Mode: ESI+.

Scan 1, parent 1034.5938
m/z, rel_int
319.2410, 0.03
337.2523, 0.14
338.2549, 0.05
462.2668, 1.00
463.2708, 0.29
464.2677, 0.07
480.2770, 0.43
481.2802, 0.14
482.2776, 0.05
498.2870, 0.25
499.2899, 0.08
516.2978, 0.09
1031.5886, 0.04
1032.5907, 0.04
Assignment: C46H92N5O16S2+; most likely C23H44N2O8S as [2M+NH4]+. No structure assigned. This ion alone may not settle the call. Estimated probability 0.77. RT 136 s.

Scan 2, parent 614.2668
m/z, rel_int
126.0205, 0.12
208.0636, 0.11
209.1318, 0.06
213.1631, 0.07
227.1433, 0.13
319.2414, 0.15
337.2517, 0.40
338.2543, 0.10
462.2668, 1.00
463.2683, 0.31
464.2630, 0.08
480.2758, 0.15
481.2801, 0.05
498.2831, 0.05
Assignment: Tentative composition C26H48NO11S2+. This ion alone may not settle the call. Estimated probability 0.78. RT 126 s.
Peaks:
- m/z 337.2517 C24H33O+
- m/z 319.2414 C24H31+
- m/z 213.1631 C16H21+
- m/z 209.1318 C16H17+
- m/z 208.0636 C7H14NO4S+
- m/z 126.0205 C2H8NO3S+

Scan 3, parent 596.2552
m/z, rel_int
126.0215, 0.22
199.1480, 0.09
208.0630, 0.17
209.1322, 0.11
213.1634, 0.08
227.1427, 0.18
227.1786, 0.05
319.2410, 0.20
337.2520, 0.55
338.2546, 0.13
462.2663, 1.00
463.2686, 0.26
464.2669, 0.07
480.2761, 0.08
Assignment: Tentatively 3-Sulfocholyltaurine, CC(CCC(=O)NCCS(=O)(=O)O)C1CCC2C3C(O)CC4CC(OS(=O)(=O)O)CCC4(C)C3CC(O)C12C or a related isomer (C26H45NO10S2, [M+H]+). Class: Steroids and steroid derivatives. Estimated probability 0.53. RT 126 s.
Peaks:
- m/z 464.2669 C22H42NO7S+
- m/z 319.2410 C24H31+
- m/z 227.1786 C17H23+
- m/z 227.1427 C16H19O+
- m/z 213.1634 C16H21+
- m/z 209.1322 C16H17+
- m/z 208.0630 C7H14NO4S+
- m/z 199.1480 C15H19+
- m/z 126.0215 C2H8NO3S+
Possible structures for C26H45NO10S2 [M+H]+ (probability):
- 3-Sulfocholyltaurine, CC(CCC(=O)NCCS(=O)(=O)O)C1CCC2C3C(O)CC4CC(OS(=O)(=O)O)CCC4(C)C3CC(O)C12C, p=0.40
- CC(CCC(=O)NCCS(=O)(=O)O)C1CCC2C3C(OS(=O)(=O)O)CC4CC(O)CCC4(C)C3CC(O)C12C, p=0.13
- CC(CCC(=O)NCCS(=O)(=O)O)C1CCC2C3C(OS(=O)(=O)O)C(O)C4CC(O)CCC4(C)C3CCC12C, p=0.06
- other, p=0.41

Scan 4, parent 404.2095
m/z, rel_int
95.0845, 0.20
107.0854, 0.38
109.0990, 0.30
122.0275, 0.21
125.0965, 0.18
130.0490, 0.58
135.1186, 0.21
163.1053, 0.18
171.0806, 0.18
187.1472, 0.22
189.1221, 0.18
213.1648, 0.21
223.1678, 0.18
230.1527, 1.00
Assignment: Tentative composition C19H34NO6S+. A better scan would help confirm this. RT 140 s.

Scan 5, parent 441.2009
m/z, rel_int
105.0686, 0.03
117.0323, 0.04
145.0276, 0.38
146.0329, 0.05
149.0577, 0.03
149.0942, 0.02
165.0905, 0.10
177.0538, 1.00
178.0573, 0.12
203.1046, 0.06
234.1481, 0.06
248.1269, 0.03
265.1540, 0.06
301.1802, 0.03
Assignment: [M+H]+ of C24H28N2O6, probably Diferuloyl putrescine, COc1cc(C=CC(=O)NCCCCNC(=O)C=Cc2ccc(O)c(OC)c2)ccc1O. Class: Cinnamic acids and derivatives. Estimated probability 0.89. RT 133 s.
Peaks:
- m/z 265.1540 C14H21N2O3+ from *NCCCCNC(=O)C=Cc1ccc(O)c(OC)c1
- m/z 234.1481 C14H20NO2+
- m/z 203.1046 C13H15O2+
- m/z 177.0538 C10H9O3+ feruloyl acylium
- m/z 165.0905 C10H13O2+
- m/z 145.0276 C9H5O2+
- m/z 117.0323 C8H5O+
Possible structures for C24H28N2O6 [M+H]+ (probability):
- Diferuloyl putrescine, COc1cc(C=CC(=O)NCCCCNC(=O)C=Cc2ccc(O)c(OC)c2)ccc1O, p=0.89
- other, p=0.11

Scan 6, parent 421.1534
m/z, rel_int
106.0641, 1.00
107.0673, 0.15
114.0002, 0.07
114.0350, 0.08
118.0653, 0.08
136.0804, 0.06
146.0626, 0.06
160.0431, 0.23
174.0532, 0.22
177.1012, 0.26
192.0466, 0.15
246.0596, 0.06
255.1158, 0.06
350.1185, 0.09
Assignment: Tentatively CC(N)C(=O)NC(C(=O)NC1C(=O)N2C1SC(C)(C)C2C(=O)O)c1ccccc1 or a related isomer (C19H24N4O5S, [M+H]+). Class: Peptidomimetics. Estimated probability 0.59. RT 120 s.
Peaks:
- m/z 255.1158 C12H19N2O2S+
- m/z 192.0466 C10H10NOS+
- m/z 177.1012 C10H13N2O+
- m/z 174.0532 C10H8NO2+
- m/z 146.0626 C6H12NOS+
- m/z 118.0653 C8H8N+
- m/z 114.0002 C4H4NOS+
- m/z 106.0641 C7H8N+
Possible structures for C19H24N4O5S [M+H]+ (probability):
- CC(N)C(=O)NC(C(=O)NC1C(=O)N2C1SC(C)(C)C2C(=O)O)c1ccccc1, p=0.59
- other, p=0.41

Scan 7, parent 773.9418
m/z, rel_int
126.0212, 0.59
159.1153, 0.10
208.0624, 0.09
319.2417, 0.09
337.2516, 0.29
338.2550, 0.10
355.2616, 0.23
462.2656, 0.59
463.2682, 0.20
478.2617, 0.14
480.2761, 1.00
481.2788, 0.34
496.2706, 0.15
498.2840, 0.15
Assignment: Low-mass fragments fit 159.1153 C12H15+. RT 130 s.

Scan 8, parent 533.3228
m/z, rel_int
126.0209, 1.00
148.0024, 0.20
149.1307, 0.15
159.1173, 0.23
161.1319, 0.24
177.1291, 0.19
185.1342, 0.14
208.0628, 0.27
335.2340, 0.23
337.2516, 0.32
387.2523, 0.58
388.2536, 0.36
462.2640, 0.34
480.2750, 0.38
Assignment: [M+NH4]+ of C26H45NO7S; probably taurohyocholic acid, CC(CCC(=O)NCCS(=O)(=O)O)C1CCC2C3C(O)C(O)C4CC(O)CCC4(C)C3CCC12C or a near isomer. Class: Steroids and steroid derivatives. A better scan would help confirm this. Estimated probability 0.72. RT 132 s.
Peaks:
- m/z 480.2750 C26H42NO5S+ loss of 2 H2O + NH3
- m/z 462.2640 C26H40NO4S+ loss of H9NO3
- m/z 208.0628 C7H14NO4S+
- m/z 185.1342 C11H21S+
- m/z 177.1291 C9H21OS+
- m/z 161.1319 C12H17+
- m/z 149.1307 C11H17+
- m/z 126.0209 C2H8NO3S+
Possible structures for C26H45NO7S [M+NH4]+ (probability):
- taurohyocholic acid, CC(CCC(=O)NCCS(=O)(=O)O)C1CCC2C3C(O)C(O)C4CC(O)CCC4(C)C3CCC12C, p=0.36
- CC(CCC(=O)NCCS(=O)(=O)O)C1CCC2C3(O)CCC4CC(O)CCC4(C)C3CC(O)C12C, p=0.12
- CC(CCC(=O)NCCS(=O)(=O)O)C1CCC2C3C(O)CC4CC(O)CCC4(C)C3(O)CCC12C, p=0.03
- CC(CCC(=O)NCCS(=O)(=O)O)C1CCC2(O)C3C(O)CC4CC(O)CCC4(C)C3CCC12C, p=0.03
- other, p=0.46

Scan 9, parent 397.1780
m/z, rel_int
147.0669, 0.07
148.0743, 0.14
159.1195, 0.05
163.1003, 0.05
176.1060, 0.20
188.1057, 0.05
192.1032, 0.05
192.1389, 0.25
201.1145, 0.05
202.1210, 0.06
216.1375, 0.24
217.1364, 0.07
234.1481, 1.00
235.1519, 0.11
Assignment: Tentative composition C19H29N2O5S+. Estimated probability 0.56. RT 130 s.
Peaks:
- m/z 234.1481 C14H20NO2+
- m/z 217.1364 C10H21N2OS+
- m/z 216.1375 C14H18NO+
- m/z 202.1210 C13H16NO+
- m/z 192.1032 C8H18NO2S+
- m/z 188.1057 C12H14NO+
- m/z 176.1060 C11H14NO+
- m/z 159.1195 C9H19S+
- m/z 148.0743 C9H10NO+

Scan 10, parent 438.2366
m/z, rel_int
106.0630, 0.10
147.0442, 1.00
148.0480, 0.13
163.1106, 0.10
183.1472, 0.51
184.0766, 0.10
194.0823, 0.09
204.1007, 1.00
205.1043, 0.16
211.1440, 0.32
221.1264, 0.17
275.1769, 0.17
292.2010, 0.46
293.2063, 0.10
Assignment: [M+H]+ of C25H31N3O4; probably Dicoumaroyl Spermidine, O=C(C=Cc1ccc(O)cc1)NCCCCNCCCNC(=O)C=Cc1ccc(O)cc1 or a near isomer. Estimated probability 0.77. RT 123 s.
Peaks:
- m/z 292.2010 C16H26N3O2+
- m/z 275.1769 C21H23+
- m/z 221.1264 C12H17N2O2+
- m/z 211.1440 C11H19N2O2+
- m/z 204.1007 C12H14NO2+
- m/z 183.1472 C10H19N2O+
- m/z 163.1106 C11H15O+
- m/z 147.0442 C9H7O2+
Possible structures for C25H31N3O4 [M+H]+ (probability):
- Dicoumaroyl Spermidine, O=C(C=Cc1ccc(O)cc1)NCCCCNCCCNC(=O)C=Cc1ccc(O)cc1, p=0.40
- O=C1CC(c2ccc(O)cc2)NCCCN(C(=O)C=Cc2ccc(O)cc2)CCCCN1, p=0.21
- other, p=0.39

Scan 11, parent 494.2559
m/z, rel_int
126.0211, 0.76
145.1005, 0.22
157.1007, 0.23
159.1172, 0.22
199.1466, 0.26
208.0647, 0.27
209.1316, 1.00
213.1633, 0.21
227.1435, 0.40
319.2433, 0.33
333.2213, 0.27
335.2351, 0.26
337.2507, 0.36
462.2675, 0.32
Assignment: Tentative composition C26H40NO6S+. Class: Steroids and steroid derivatives. Estimated probability 0.71. RT 136 s.
Peaks:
- m/z 337.2507 C24H33O+
- m/z 335.2351 C24H31O+
- m/z 319.2433 C21H35S+
- m/z 213.1633 C16H21+
- m/z 209.1316 C16H17+
- m/z 199.1466 C15H19+
- m/z 157.1007 C12H13+
- m/z 145.1005 C11H13+
- m/z 126.0211 C2H8NO3S+

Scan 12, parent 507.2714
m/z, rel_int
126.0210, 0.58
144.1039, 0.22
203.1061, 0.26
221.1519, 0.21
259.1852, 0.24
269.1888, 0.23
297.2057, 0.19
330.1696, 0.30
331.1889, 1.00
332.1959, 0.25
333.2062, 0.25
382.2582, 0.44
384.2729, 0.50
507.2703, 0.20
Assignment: C23H43N2O8S+; most likely C23H42N2O8S as [M+H]+. No structure assigned. A better scan would help confirm this. Estimated probability 0.70. RT 131 s.
Peaks:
- m/z 507.2703 C23H43N2O8S+ (precursor)
- m/z 384.2729 C21H38NO5+
- m/z 332.1959 C20H28O4+•
- m/z 331.1889 C20H27O4+
- m/z 330.1696 C16H28NO4S+
- m/z 297.2057 C17H29O4+
- m/z 269.1888 C19H25O+
- m/z 221.1519 C14H21O2+
- m/z 203.1061 C13H15O2+
- m/z 126.0210 C2H8NO3S+

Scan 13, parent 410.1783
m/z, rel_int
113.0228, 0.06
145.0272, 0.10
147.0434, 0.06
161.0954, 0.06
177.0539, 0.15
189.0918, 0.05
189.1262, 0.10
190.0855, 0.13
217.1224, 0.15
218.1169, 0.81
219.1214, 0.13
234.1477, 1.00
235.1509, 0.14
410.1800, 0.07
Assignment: Low-mass fragments fit 113.0228 C5H5O3+. Candidate ion formulas, none certain: C20H28NO8+ 0.10. RT 133 s.

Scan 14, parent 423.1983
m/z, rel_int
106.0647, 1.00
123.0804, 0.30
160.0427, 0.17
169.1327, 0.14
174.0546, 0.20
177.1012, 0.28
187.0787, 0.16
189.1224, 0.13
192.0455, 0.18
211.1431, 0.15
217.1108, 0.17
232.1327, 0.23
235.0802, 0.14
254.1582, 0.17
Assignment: Low-mass fragments fit 123.0804 C8H11O+, 106.0647 C7H8N+. RT 118 s.

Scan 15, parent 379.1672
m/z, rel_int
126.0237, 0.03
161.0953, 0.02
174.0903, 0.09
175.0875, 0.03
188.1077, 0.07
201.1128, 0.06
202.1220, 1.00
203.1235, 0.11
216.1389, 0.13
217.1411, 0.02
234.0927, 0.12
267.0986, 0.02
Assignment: C19H27N2O4S+; most likely C19H26N2O4S as [M+H]+. No structure assigned. A better scan would help confirm this. Estimated probability 0.73. RT 137 s.
Peaks:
- m/z 234.0927 C13H16NOS+
- m/z 202.1220 C13H16NO+
- m/z 174.0903 C11H12NO+

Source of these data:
Organism or sample type: Mus musculus
Mass spectrometer: impact
This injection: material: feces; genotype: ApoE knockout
Dataset: ApoE-Knockout Mice Hypoxia Antibiotics
